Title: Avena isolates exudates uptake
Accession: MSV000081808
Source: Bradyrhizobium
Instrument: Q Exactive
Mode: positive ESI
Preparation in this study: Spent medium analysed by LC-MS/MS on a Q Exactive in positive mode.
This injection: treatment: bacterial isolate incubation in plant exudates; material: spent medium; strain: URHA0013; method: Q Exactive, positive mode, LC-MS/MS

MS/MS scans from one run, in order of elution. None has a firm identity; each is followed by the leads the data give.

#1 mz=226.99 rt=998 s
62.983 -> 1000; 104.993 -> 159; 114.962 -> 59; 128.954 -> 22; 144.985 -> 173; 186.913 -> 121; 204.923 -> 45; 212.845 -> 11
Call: Reads as inorganic or metal-containing ion. Estimated probability 0.80.

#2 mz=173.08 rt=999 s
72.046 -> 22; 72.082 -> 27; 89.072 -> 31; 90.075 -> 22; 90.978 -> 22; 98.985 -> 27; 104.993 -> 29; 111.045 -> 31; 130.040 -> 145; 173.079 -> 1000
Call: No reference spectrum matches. Formula: undetermined. Low-mass fragments fit 111.045 C6H7O2+.

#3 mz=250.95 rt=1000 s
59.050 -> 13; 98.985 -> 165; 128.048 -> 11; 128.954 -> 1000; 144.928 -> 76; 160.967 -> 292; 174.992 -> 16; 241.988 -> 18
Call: Reads as inorganic or metal-containing ion. Estimated probability 0.80.

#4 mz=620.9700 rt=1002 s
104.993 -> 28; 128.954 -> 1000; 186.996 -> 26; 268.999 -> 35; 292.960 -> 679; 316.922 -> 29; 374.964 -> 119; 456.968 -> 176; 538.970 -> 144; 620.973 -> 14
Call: Reads as inorganic or metal-containing ion. Estimated probability 0.80.

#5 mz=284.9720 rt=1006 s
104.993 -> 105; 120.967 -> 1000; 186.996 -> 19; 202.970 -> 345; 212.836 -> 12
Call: Reads as inorganic or metal-containing ion. Estimated probability 0.80.

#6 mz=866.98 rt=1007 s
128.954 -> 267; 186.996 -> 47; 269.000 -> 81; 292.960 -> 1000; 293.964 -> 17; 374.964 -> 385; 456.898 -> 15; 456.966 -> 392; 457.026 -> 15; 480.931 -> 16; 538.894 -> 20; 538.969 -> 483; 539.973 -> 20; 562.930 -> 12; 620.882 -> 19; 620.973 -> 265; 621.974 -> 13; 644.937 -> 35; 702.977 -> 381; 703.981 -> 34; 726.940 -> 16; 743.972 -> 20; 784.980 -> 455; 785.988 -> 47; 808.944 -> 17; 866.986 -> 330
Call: Reads as salt cluster ion (C16H26N2O23Na11+). Estimated probability 0.78.

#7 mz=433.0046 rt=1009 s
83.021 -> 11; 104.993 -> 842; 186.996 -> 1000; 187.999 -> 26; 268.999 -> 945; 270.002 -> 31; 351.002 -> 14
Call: Reads as salt cluster ion (C10H15O10Na6+). Estimated probability 0.83.

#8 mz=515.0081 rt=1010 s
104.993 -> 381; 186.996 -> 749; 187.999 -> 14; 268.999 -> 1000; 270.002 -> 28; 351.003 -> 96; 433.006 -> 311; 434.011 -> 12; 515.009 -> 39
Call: Reads as salt cluster ion (C12H18O12Na7+). Estimated probability 0.92.
